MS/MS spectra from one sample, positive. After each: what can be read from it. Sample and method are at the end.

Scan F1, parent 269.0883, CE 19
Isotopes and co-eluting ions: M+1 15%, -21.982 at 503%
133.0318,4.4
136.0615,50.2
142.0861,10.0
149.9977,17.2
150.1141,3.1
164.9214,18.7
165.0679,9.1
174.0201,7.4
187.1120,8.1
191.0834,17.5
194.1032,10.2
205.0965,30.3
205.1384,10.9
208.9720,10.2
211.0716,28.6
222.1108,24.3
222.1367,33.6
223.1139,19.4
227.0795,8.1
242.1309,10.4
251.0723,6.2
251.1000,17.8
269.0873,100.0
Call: The ion is C13H14N2NaO3+. This ion alone may not settle the call. Retention time: 146 s.

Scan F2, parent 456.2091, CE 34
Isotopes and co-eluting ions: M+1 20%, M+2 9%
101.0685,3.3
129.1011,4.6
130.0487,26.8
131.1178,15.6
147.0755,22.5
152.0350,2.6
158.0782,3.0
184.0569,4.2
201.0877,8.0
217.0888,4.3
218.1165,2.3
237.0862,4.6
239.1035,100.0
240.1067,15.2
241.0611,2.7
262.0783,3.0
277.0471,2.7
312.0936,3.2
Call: By mass alone: 147.0755 C5H11N2O3+, 130.0487 C5H8NO3+. Retention time: 81 s.

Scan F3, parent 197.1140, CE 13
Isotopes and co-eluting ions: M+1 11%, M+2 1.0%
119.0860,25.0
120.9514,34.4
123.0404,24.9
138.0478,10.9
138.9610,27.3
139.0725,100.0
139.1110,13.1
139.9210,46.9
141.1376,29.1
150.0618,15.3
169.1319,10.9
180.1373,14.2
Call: Unknown. Retention time: 182 s.

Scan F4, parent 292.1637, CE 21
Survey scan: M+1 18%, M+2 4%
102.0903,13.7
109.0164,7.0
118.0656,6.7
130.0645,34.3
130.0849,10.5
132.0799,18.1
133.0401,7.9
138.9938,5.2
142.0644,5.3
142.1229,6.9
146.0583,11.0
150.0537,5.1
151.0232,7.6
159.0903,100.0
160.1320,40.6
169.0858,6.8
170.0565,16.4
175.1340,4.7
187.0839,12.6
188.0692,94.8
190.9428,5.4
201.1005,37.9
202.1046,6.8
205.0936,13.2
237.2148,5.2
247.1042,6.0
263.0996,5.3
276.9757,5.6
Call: Ion C15H22N3O3+, likely [M+NH4]+ of C15H18N2O3; structure open. Class: Carboxylic acids and derivatives. (p = 0.83). Retention time: 153 s.
Peak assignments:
  102.0903 = C5H12NO+ (C10H10N2O2 lost)
  130.0645 = C9H8N+ (C6H14N2O3 lost)
  130.0849 = C6H12NO2+ (C9H10N2O lost)
  132.0799 = C9H10N+ (C6H12N2O3 lost)
  142.0644 = C10H8N+ (C5H14N2O3 lost)
  146.0583 = C9H8NO+ (C6H14N2O2 lost)
  150.0537 = C8H8NO2+ (C7H14N2O lost)
  159.0903 = C10H11N2+ (C5H11NO3 lost)
  160.1320 = C8H18NO2+ (C7H4N2O lost)
  188.0692 = C11H10NO2+ (C4H12N2O lost)
  201.1005 = C12H13N2O+ (C3H9NO2 lost)
Chance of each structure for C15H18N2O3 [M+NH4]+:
  13% 3-(1H-indol-3-yl)-2-(2-methylpropanamido)propanoic acid, CC(C)C(=O)NC(Cc1c[nH]c2ccccc12)C(=O)O
  7% ethyl (2S)-2-acetamido-3-(1H-indol-3-yl)propanoate, CCOC(=O)C(Cc1c[nH]c2ccccc12)NC(C)=O
  6% C4:0 N-Acyl Tryptophan, CCCC(=O)NC(Cc1c[nH]c2ccccc12)C(=O)O (in silico)
  74% other

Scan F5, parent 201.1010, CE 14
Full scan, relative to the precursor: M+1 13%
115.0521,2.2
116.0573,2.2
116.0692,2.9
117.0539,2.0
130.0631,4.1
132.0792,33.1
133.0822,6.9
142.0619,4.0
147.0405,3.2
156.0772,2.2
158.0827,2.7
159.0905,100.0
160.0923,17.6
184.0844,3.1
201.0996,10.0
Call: The ion is C12H13N2O+. This scan alone may not settle the call. (p = 0.94). Retention time: 137 s.
Peak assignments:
  130.0631 = C9H8N+ (C3H5NO lost)
  132.0792 = C9H10N+ (C3H3NO lost)
  159.0905 = C10H11N2+ (C2H2O lost)
  201.0996 = C12H13N2O+ precursor

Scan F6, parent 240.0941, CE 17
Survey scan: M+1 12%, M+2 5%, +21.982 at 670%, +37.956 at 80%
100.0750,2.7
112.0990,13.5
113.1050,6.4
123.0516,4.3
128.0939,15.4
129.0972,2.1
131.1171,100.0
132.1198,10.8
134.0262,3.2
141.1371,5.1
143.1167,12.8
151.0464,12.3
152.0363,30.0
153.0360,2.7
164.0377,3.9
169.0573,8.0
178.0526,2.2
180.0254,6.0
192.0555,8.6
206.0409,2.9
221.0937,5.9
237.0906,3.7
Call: Best ion formula, uncertain: C13H17ClNO+. What was isolated is the M+2 isotope of that ion. Retention time: 72 s.

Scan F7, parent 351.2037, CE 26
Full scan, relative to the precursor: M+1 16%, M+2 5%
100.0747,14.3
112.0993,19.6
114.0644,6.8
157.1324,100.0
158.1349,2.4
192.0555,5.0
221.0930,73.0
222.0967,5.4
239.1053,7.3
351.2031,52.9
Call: By mass alone: 157.1324 C8H17N2O+, 100.0747 C5H10NO+. Ranked ion formulas (unconfirmed): C14H31N4O4S+ (score 0.43, explains 54%). Retention time: 95 s.

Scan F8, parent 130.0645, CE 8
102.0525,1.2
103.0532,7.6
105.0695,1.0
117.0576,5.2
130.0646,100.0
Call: Best ion formula, uncertain: C9H8N+. This scan alone may not settle the call. (p = 0.86) The spectrum may be mixed. Retention time: 110 s.
Peak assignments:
  103.0532 = C8H7+ (HCN lost)
  130.0646 = C9H8N+ precursor

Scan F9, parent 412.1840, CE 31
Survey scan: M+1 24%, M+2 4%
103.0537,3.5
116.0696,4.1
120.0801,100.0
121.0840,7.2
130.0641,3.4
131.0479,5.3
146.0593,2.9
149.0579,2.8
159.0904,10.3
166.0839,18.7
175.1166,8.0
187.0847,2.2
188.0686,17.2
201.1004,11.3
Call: Best ion formula, uncertain: C22H26N3O5+. (p = 0.51). Retention time: 90 s.
Peak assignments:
  116.0696 = C5H10NO2+
  120.0801 = C8H10N+
  131.0479 = C9H7O+
  159.0904 = C10H11N2+
  166.0839 = C9H12NO2+
  188.0686 = C11H10NO2+
  201.1004 = C12H13N2O+

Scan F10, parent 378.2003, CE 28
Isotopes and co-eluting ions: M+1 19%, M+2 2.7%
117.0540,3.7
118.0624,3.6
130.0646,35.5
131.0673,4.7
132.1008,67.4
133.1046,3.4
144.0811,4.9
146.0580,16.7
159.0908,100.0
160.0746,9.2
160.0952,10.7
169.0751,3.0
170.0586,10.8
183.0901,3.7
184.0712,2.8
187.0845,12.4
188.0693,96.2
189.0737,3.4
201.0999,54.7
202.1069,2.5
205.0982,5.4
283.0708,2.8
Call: Ranked ion formulas (unconfirmed): C19H28N3O5+ (score 0.61, explains 64%). If right, neutral C19H27N3O5, [M+H]+. Assuming C19H28N3O5+: fragments: 201.0999 C12H13N2O+, 188.0693 C11H10NO2+, 187.0845 C11H11N2O+, 170.0586 C11H8NO+, 160.0746 C10H10NO+, 159.0908 C10H11N2+, 146.0580 C9H8NO+, 132.1008 C6H14NO2+, 130.0646 C9H8N+. Retention time: 86 s.

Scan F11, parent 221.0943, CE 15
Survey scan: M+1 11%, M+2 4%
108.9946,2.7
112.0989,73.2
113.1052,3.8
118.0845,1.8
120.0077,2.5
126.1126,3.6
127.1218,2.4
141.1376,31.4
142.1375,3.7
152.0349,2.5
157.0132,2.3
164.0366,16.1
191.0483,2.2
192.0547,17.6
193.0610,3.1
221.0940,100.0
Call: Best ion formula, uncertain: C8H17N2O3S+. (p = 0.83). Retention time: 80 s.
Peak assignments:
  141.1376 = C8H17N2+ (SO3 lost)
  164.0366 = C5H10NO3S+ (C3H7N lost)
  221.0940 = C8H17N2O3S+ precursor
Chance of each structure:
  9% 4-(2-Hydroxyethyl)-1-piperazineethanesulfonic acid, O=S(=O)(O)CCN1CCN(CCO)CC1 as [M+H-H2O]+
  3% C=CN1CCN(CCS(=O)(=O)O)CC1 as [M+H]+ (in silico)
  88% other

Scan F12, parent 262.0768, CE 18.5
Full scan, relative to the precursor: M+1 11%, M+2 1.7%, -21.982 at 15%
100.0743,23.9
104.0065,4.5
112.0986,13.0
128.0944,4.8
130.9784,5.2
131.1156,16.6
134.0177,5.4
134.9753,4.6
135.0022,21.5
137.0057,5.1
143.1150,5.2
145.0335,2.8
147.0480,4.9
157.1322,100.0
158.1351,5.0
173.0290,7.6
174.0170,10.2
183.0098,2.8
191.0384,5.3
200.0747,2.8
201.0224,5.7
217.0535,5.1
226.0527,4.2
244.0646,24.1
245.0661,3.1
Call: Precursor loses H2O to 244.0646. Retention time: 70 s.

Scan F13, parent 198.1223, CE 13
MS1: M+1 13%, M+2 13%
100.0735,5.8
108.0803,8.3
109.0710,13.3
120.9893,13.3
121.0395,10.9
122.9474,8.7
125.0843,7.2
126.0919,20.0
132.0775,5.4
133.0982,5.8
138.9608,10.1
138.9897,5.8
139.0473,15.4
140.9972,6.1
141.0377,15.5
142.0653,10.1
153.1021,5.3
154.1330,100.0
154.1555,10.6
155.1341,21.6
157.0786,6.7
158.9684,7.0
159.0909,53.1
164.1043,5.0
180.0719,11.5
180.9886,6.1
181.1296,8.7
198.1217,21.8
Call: Precursor loses CO2 to 154.1330. By mass alone: 154.1330 C8H16N3+, 108.0803 C7H10N+. Retention time: 115 s.

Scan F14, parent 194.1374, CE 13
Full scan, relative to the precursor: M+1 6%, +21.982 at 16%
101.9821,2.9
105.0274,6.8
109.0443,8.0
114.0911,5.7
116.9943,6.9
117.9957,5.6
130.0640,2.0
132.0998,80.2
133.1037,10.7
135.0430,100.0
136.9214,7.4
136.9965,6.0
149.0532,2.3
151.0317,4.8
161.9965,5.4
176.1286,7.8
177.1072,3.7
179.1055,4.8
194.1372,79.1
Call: Best ion formula, uncertain: C8H20NO4+. Some main peaks are unassigned, so the spectrum may be mixed. Retention time: 106 s.

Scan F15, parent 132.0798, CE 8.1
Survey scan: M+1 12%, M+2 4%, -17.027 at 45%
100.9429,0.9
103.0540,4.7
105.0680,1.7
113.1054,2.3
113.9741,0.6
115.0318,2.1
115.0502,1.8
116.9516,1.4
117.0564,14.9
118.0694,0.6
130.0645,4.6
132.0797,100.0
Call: The ion is C9H10N+. This scan alone may not settle the call. (p = 0.98). Retention time: 173 s.
Peak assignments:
  103.0540 = C8H7+ (CH3N lost)
  105.0680 = C8H9+ (HCN lost)
  117.0564 = C8H7N+•
  132.0797 = C9H10N+ precursor

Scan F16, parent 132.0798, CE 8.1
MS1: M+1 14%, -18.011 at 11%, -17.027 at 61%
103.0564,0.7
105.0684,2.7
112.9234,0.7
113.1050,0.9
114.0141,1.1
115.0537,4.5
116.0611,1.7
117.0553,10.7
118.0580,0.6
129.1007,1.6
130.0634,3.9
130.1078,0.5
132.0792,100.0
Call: The ion is C9H10N+. This scan alone may not settle the call. Retention time: 219 s.

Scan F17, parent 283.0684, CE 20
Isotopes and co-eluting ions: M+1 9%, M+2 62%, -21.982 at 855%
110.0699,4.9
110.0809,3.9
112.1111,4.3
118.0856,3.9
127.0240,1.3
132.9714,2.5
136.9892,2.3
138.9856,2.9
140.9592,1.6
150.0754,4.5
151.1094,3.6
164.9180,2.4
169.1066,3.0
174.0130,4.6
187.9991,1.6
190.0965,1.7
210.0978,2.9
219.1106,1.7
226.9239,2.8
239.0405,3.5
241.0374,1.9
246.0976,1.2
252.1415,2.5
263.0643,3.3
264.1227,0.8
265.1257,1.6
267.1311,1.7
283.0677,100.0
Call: By mass alone: 118.0856 C5H12NO2+. Retention time: 114 s.

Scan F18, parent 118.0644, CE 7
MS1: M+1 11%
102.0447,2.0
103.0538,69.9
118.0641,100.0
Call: The ion is C8H8N+. Retention time: 94 s.

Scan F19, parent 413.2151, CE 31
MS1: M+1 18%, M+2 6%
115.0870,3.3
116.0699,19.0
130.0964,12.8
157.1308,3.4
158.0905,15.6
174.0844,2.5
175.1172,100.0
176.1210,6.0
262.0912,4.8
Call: By mass alone: 130.0964 C5H12N3O+, 116.0699 C5H10NO2+. Retention time: 77 s.

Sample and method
Species: Homo sapiens
MS platform: Agilent 6550 QTOF
Method: RPLC positive mode
Material: follicular fluid
Sample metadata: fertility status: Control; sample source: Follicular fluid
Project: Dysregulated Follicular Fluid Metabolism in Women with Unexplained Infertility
